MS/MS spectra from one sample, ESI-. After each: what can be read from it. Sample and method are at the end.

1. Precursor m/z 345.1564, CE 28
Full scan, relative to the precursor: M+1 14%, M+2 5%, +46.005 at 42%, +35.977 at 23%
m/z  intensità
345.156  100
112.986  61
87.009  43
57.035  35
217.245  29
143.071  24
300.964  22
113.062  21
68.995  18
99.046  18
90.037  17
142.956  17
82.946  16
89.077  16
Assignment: Probably not a sample metabolite as such: magnesium adduct ion, MgC15H28NO4Cl-. Elutes at 773 s.

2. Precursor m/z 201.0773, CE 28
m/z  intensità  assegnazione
87.009  100  C3H3O3-
139.113  61
201.078  54  C9H13O5- precursor
116.929  32
59.014  30  C2H3O2-
113.061  22  C6H9O2- (loss of C3H4O3)
99.926  20
103.004  20  C3H3O4- (loss of C6H10O)
157.087  19  C8H13O3- (loss of CO2)
183.103  17
157.124  14
139.077  12  C8H11O2- (loss of CH2O3)
57.035  11  C3H5O-
111.082  11  C7H11O- (loss of C2H2O4)
83.050  11  C5H7O-
99.046  9  C5H7O2-
Assignment: Best ion formula, uncertain: C9H13O5-. The call may need more than this one scan. The spectrum may be mixed. Elutes at 775 s.

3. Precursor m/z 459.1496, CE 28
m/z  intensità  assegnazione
112.986  100  C2F3O2-
68.995  34  CF3-
87.009  9  C3H3O3-
207.953  8
319.052  7
113.061  6  C6H9O2-
317.984  6
267.008  6
139.035  6
52.948  6
Assignment: Best ion formula, uncertain: C18H26F3O10-. This ion alone may not settle the call. The spectrum may be mixed. Elutes at 775 s.

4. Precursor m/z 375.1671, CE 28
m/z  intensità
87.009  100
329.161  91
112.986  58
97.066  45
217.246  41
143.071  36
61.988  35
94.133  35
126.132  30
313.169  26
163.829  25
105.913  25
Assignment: Ion formula C17H27O9-; adduct and structure open. This scan alone may not settle the call. The spectrum may be mixed. Elutes at 776 s.

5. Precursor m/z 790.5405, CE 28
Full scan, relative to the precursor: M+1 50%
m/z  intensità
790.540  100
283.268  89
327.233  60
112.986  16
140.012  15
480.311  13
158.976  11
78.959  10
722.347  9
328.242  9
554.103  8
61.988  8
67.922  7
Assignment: Ion formula C45H77NO8P-; adduct and structure open. Elutes at 777 s.

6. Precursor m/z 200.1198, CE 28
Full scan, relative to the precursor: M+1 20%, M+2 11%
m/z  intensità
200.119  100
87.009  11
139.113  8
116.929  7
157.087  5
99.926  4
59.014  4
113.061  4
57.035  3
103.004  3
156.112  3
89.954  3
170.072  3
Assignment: Small ions: 170.072 C10H8N3-, 139.113 C9H15O-. Elutes at 777 s.

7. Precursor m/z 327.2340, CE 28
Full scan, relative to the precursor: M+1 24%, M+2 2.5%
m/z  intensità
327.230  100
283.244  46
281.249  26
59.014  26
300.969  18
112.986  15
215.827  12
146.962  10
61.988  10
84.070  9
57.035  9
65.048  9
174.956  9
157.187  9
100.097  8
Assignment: Mass differences fit CO2 to 283.244. Small ions: 59.014 C2H3O2-, 57.035 C3H5O-. Elutes at 778 s.

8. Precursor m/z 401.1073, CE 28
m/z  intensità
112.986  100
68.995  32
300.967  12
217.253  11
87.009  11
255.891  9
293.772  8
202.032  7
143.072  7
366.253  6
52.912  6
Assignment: Small ions: 143.072 C7H11O3-, 87.009 C3H3O3-. The spectrum may be mixed. Elutes at 782 s.

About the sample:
Species: Mus musculus
Instrument: Thermo Q Exactive HF hybrid Orbitrap
Study design: Lipidomics of liver from wild-type and Cyp2c44 knockout mice on standard chow, testing whether loss of the epoxygenase changes hepatic lipid and fatty acid levels. Liver homogenates were analysed in positive and negative ionisation modes.
Material: liver
Medium: standard chow diet
Title: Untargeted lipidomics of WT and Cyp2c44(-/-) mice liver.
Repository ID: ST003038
